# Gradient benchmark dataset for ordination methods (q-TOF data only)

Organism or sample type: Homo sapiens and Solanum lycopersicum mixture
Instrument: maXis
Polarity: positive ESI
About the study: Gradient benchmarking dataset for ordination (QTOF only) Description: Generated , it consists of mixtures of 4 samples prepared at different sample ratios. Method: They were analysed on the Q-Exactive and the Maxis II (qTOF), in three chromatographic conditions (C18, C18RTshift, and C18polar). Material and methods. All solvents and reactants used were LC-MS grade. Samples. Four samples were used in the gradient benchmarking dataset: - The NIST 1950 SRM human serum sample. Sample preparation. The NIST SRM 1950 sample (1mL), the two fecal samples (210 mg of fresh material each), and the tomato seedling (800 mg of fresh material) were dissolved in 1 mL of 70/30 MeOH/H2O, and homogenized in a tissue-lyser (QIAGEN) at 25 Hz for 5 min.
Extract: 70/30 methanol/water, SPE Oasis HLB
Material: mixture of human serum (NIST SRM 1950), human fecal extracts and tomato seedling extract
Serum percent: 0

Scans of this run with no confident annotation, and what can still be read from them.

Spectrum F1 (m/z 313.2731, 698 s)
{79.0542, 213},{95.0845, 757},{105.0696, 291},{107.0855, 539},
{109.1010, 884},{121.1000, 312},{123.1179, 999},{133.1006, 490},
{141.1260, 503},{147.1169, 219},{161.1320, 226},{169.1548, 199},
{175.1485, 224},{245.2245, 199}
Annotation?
Small ions: 109.1010 C8H13+, 107.0855 C8H11+, 105.0696 C8H9+, 79.0542 C6H7+. No formula scored well. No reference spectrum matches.

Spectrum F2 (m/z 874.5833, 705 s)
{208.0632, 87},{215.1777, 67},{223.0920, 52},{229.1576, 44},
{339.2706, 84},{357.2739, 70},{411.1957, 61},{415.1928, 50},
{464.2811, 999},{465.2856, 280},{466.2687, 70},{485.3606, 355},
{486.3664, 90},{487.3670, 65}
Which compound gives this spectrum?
[M+H]+ of C50H83NO9S; a weak lead is CC(CCC(=O)OC1CC2CC(O)CCC2(C)C2CCC3(C)C(C(C)CCC(=O)NCCS(=O)(=O)O)CCC3C12)C1CCC2C3C(O)CC4CC(O)CCC4(C)C3CCC12C or something close to it. Likely class: Steroids and steroid derivatives.
Assigned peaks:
- m/z 208.0632 C7H14NO4S+
- m/z 229.1576 C16H21O+
- m/z 339.2706 C21H39OS+
- m/z 411.1957 C28H27O3+
- m/z 415.1928 C24H31O4S+
- m/z 485.3606 C31H49O4+
Ranked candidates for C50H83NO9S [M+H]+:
- CC(CCC(=O)OC1CCC2(C)C(CCC3C2CC(O)C2(C)C(C(C)CCC(=O)NCCS(=O)(=O)O)CCC32)C1)C1CCC2C3C(O)CC4CC(O)CCC4(C)C3CCC12C 0.18
- CC(CCC(=O)OC1CCC2(C)C(C1)CC(O)C1C2CCC2(C)C(C(C)CCC(=O)NCCS(=O)(=O)O)CCC12)C1CCC2C3C(O)CC4CC(O)CCC4(C)C3CCC12C 0.10
- CC(CCC(=O)OC1CC2CC(O)CCC2(C)C2CCC3(C)C(C(C)CCC(=O)NCCS(=O)(=O)O)CCC3C12)C1CCC2C3C(O)CC4CC(O)CCC4(C)C3CCC12C 0.04
- something else 0.68

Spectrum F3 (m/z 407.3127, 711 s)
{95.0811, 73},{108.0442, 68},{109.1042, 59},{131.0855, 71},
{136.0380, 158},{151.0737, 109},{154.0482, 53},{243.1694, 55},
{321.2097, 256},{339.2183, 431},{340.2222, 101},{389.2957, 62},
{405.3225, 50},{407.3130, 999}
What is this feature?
Ion formula C23H44NaO4+; adduct and structure open. This ion alone may not settle the call.

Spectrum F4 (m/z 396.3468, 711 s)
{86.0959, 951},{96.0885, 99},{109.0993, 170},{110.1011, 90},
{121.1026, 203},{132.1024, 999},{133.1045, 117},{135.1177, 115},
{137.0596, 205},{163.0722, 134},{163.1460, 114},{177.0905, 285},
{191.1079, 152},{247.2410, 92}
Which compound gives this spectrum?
Likely the lipid FA 18:1 amide of leucine (C24H45NO3, [M+H]+).
Assigned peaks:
- m/z 86.0959 C5H12N+
- m/z 132.1024 C6H14NO2+
- m/z 137.0596 C8H9O2+
- m/z 177.0905 C11H13O2+
- m/z 247.2410 C18H31+ loss of C6H15NO3

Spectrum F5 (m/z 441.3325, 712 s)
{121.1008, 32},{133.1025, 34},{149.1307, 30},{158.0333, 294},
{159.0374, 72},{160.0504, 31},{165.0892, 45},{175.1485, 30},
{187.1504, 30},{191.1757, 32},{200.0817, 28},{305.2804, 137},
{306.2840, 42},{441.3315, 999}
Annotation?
Tentative composition C27H46NaO3+. This scan alone may not settle the call.
Assigned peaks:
- m/z 121.1008 C9H13+
- m/z 158.0333 C8H7NaO2+•
- m/z 165.0892 C8H14NaO2+
- m/z 175.1485 C13H19+
- m/z 305.2804 C19H38NaO+ loss of C8H8O2
- m/z 441.3315 C27H46NaO3+ precursor

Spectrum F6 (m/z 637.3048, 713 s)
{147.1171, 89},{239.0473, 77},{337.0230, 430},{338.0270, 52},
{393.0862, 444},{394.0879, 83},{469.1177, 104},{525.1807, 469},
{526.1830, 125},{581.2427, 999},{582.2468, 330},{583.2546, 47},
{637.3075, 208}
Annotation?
Tentative composition C33H51O8P2+.
Assigned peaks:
- m/z 147.1171 C11H15+
- m/z 239.0473 C11H12O4P+
- m/z 337.0230 C11H15O8P2+
- m/z 393.0862 C15H23O8P2+
- m/z 469.1177 C21H27O8P2+ loss of C12H24
- m/z 525.1807 C25H35O8P2+ loss of C8H16
- m/z 581.2427 C29H43O8P2+ loss of C4H8
- m/z 637.3075 C33H51O8P2+ precursor
Ranked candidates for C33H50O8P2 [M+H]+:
- CC(C)(C)c1ccc(OP2(=O)OCC3(CO2)COP(=O)(Oc2ccc(C(C)(C)C)cc2C(C)(C)C)OC3)c(C(C)(C)C)c1 0.47
- something else 0.53

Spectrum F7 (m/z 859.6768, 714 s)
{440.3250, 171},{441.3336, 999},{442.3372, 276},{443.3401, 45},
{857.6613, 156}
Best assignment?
Tentative composition C54H92NaO6+.
Assigned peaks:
- m/z 440.3250 C27H45NaO3+•

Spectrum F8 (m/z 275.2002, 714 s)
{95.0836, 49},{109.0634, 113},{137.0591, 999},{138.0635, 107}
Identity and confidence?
Formula candidates: C18H27O2+ (39% of fragment height). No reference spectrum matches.

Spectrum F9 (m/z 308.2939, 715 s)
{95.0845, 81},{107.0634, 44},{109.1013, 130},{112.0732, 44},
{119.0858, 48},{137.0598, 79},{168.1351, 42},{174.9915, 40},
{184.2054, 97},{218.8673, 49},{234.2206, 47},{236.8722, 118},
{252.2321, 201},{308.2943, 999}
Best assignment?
Tentative composition C20H38NO+.
Assigned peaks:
- m/z 95.0845 C7H11+
- m/z 109.1013 C8H13+ loss of C12H25NO
- m/z 119.0858 C9H11+ loss of C11H27NO
- m/z 184.2054 C12H26N+ loss of C8H12O
- m/z 234.2206 C16H28N+ loss of C4H10O
- m/z 252.2321 C16H30NO+ loss of C4H8
- m/z 308.2943 C20H38NO+ precursor

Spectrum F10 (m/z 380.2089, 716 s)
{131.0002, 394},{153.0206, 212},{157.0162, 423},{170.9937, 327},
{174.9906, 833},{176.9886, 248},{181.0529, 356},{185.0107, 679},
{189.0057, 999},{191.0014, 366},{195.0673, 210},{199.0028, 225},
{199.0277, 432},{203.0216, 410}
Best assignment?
Reads as metal adduct ion.

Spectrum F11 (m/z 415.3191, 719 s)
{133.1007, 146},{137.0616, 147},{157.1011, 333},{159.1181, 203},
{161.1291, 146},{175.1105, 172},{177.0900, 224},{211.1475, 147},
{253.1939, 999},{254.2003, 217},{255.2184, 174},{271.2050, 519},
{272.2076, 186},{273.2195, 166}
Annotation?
Tentative composition C27H43O3+. This scan alone may not settle the call.
Assigned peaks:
- m/z 133.1007 C10H13+
- m/z 157.1011 C12H13+
- m/z 177.0900 C11H13O2+
- m/z 211.1475 C16H19+
- m/z 253.1939 C19H25+ loss of C8H18O3
- m/z 271.2050 C19H27O+ loss of C8H16O2
Ranked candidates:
- diosgenin, CC1CCC2(OC1)OC1CC3C4CC=C5CC(O)CCC5(C)C4CCC3(C)C1C2C as [M+H]+ 0.18
- Pseudodiosgenin, CC1=C(CCC(C)CO)OC2CC3C4CC=C5CC(O)CCC5(C)C4CCC3(C)C12 as [M+H]+ 0.08
- 3beta-HYDROXYISOALLOSPIROST-9(11)-ENE, CC1CCC2(OC1)OC1CC3C4CCC5CC(O)CCC5(C)C4=CCC3(C)C1C2C as [M+H]+ 0.06
- 5beta-spirostan-1beta,3alpha-diol, CC1CCC2(OC1)OC1CC3C4CCC5CC(O)CC(O)C5(C)C4CCC3(C)C1C2C as [M+H-H2O]+ 0.04
- something else 0.64

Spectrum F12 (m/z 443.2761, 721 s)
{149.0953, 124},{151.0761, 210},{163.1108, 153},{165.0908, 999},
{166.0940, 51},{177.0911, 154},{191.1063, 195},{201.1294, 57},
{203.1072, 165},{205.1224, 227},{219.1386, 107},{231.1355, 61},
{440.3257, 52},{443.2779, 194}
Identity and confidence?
Tentative composition C25H40NaO5+. This scan alone may not settle the call.
Assigned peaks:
- m/z 149.0953 C10H13O+
- m/z 151.0761 C9H11O2+
- m/z 163.1108 C11H15O+
- m/z 165.0908 C10H13O2+
- m/z 177.0911 C11H13O2+
- m/z 191.1063 C12H15O2+
- m/z 203.1072 C13H15O2+
- m/z 205.1224 C13H17O2+
- m/z 219.1386 C14H19O2+
- m/z 231.1355 C13H20NaO2+
- m/z 443.2779 C25H40NaO5+ precursor

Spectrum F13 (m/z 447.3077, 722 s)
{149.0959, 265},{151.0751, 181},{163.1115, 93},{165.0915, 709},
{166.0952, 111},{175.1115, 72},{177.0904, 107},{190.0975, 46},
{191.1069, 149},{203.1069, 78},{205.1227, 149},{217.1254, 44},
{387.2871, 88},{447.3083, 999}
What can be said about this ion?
Tentative composition C25H44NaO5+.
Assigned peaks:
- m/z 149.0959 C10H13O+
- m/z 151.0751 C9H11O2+
- m/z 163.1115 C11H15O+
- m/z 165.0915 C10H13O2+
- m/z 175.1115 C12H15O+
- m/z 177.0904 C11H13O2+
- m/z 191.1069 C12H15O2+
- m/z 203.1069 C13H15O2+
- m/z 205.1227 C13H17O2+
- m/z 387.2871 C23H40NaO3+ loss of C2H4O2
- m/z 447.3083 C25H44NaO5+ precursor

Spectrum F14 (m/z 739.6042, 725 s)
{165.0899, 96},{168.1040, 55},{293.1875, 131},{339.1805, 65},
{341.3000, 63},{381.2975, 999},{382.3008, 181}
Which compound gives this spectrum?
Tentative composition C42H84NaO8+. This scan alone may not settle the call.
Assigned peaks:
- m/z 165.0899 C10H13O2+
- m/z 381.2975 C21H42NaO4+

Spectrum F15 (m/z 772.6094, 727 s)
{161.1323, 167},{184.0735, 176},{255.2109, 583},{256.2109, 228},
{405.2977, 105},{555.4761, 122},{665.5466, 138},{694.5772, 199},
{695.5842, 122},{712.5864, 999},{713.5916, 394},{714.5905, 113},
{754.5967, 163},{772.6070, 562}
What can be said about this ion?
Mass differences fit H2O to 754.5967, C2H4O2 to 712.5864. Small ions: 161.1323 C12H17+. No formula scored well. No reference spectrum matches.

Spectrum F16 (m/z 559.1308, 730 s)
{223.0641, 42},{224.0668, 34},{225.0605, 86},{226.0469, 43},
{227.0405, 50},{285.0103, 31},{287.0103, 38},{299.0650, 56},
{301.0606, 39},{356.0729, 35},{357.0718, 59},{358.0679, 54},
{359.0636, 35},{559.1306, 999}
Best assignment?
Reads as siloxane background ion. This scan alone may not settle the call.

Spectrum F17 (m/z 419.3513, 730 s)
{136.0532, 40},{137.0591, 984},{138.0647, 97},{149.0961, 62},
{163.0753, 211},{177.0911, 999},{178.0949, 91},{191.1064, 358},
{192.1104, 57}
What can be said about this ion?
[M+H]+ of C27H46O3; a weak lead is Cc1cc(O)cc2c1OC(C)(CCCC(C)CCCC(C)CCCC(C)CO)CC2 or something close to it. Likely class: Prenol lipids.
Assigned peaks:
- m/z 137.0591 C8H9O2+
- m/z 149.0961 C10H13O+
- m/z 163.0753 C10H11O2+
- m/z 177.0911 C11H13O2+
- m/z 191.1064 C12H15O2+
Ranked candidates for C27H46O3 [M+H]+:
- Cc1cc(O)cc2c1OC(C)(CCCC(C)CCCC(C)CCCC(C)CO)CC2 0.49
- something else 0.51

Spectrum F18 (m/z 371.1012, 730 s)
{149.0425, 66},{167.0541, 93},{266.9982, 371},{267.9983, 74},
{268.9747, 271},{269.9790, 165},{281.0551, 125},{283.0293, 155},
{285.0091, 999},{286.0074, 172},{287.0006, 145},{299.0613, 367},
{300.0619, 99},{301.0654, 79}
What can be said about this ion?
Reads as siloxane background ion.

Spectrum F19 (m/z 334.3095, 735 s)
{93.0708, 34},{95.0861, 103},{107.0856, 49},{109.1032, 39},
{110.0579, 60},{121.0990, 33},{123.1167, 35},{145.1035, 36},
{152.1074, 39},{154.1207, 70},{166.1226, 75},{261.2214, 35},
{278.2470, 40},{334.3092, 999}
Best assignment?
Tentative composition C22H40NO+.
Assigned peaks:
- m/z 95.0861 C7H11+
- m/z 107.0856 C8H11+
- m/z 123.1167 C9H15+
- m/z 152.1074 C9H14NO+ loss of C13H26
- m/z 166.1226 C10H16NO+ loss of C12H24
- m/z 261.2214 C18H29O+ loss of C4H11N
- m/z 278.2470 C18H32NO+ loss of C4H8
- m/z 334.3092 C22H40NO+ precursor

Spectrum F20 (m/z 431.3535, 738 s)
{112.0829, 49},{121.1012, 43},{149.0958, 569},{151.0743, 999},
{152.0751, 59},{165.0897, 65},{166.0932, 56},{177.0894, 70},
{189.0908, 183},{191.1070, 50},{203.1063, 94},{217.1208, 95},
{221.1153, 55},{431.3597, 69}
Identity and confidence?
Tentative composition C28H47O3+. This scan alone may not settle the call.
Assigned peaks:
- m/z 121.1012 C9H13+
- m/z 149.0958 C10H13O+
- m/z 151.0743 C9H11O2+
- m/z 189.0908 C12H13O2+
- m/z 191.1070 C12H15O2+
- m/z 203.1063 C13H15O2+

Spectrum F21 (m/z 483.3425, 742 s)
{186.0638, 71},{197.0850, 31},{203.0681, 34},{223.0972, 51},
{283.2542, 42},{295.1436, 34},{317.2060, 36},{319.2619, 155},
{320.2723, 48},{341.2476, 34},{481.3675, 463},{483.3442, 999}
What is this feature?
Tentative composition C29H48NaO4+. This ion alone may not settle the call.

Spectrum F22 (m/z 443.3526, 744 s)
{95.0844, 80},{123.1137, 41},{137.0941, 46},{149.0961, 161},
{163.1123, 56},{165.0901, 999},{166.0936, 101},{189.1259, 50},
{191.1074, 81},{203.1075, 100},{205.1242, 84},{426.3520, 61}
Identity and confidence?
Ion C29H47O3+, likely [M+H]+ of C29H46O3; structure open. Likely class: Prenol lipids.
Assigned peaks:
- m/z 149.0961 C10H13O+
- m/z 163.1123 C11H15O+
- m/z 165.0901 C10H13O2+
Ranked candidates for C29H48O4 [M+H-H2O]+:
- 13'-carboxy-alpha-tocopherol, Cc1c(C)c2c(c(C)c1O)CCC(C)(CCCC(C)CCCC(C)CCCC(C)C(=O)O)O2 0.10
- something else 0.90

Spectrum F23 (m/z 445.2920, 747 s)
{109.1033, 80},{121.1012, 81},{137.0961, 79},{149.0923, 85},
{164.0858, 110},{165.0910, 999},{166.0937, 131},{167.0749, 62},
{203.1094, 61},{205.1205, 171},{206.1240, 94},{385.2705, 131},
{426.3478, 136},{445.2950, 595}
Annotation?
Mass differences fit C2H4O2 to 385.2705. Small ions: 137.0961 C9H13O+, 121.1012 C9H13+. No formula scored well. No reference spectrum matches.

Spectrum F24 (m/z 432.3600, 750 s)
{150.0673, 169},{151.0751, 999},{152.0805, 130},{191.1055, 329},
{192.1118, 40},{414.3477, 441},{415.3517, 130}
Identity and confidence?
Mass differences fit H2O to 414.3477. Formula candidates: C24H51NO3P+ (55% of fragment height); C26H46N3O2+ (60% of fragment height). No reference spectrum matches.

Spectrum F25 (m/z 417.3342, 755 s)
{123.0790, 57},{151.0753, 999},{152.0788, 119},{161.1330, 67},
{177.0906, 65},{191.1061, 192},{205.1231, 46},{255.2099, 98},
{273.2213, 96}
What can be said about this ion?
Tentative composition C27H45O3+. This scan alone may not settle the call.
Assigned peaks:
- m/z 151.0753 C9H11O2+
- m/z 161.1330 C12H17+
- m/z 177.0906 C11H13O2+
- m/z 191.1061 C12H15O2+
- m/z 255.2099 C19H27+ loss of C8H18O3
- m/z 273.2213 C19H29O+ loss of C8H16O2
Ranked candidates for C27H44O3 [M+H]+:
- Tigogenin, CC1CCC2(OC1)OC1CC3C4CCC5CC(O)CCC5(C)C4CCC3(C)C1C2C 0.17
- CC1CCC2(OC1)OC1CC3C4CCC5CCC(O)CC5(C)C4CCC3(C)C1C2C 0.10
- CC1CCC2(OC1)OC1CC3C4CCC5CCCCC5(C)C4CC(O)C3(C)C1C2C 0.03
- something else 0.70

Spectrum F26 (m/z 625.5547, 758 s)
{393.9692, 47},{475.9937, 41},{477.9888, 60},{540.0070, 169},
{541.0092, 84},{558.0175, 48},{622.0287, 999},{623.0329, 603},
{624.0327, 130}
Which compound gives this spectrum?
Ion formula C37H73N2O5+; adduct and structure open. Much of the strong signal is not assigned to this ion.

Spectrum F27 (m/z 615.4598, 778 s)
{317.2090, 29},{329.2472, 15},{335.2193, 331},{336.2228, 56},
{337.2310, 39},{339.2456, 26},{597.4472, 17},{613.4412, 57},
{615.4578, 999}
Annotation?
Tentative composition C36H64NaO6+.
Assigned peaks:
- m/z 317.2090 C18H30NaO3+
- m/z 329.2472 C22H33O2+
- m/z 335.2193 C18H32NaO4+
- m/z 597.4472 C36H62NaO5+ loss of H2O
- m/z 615.4578 C36H64NaO6+ precursor

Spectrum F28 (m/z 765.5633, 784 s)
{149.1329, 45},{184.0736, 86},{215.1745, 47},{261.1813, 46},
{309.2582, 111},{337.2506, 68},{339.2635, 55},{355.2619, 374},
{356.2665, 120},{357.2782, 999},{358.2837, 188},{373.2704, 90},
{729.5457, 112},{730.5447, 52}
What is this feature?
Tentative composition C48H77O7+.
Assigned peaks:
- m/z 149.1329 C11H17+
- m/z 309.2582 C23H33+
- m/z 337.2506 C24H33O+
- m/z 355.2619 C24H35O2+
- m/z 357.2782 C24H37O2+
- m/z 729.5457 C48H73O5+ loss of 2 H2O
Ranked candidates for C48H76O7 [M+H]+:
- CC(CCC(=O)OC1CCC2(C)C(CCC3C2CC(O)C2(C)C(C(C)CCC(=O)O)CCC32)C1)C1CCC2C3CCC4CC(O)CCC4(C)C3CC(=O)C12C 0.16
- something else 0.84

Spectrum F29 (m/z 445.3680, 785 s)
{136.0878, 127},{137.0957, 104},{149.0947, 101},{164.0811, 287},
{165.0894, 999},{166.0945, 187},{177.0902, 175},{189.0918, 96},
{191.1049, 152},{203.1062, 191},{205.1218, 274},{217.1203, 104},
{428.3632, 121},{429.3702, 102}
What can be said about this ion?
Tentative composition C29H49O3+.
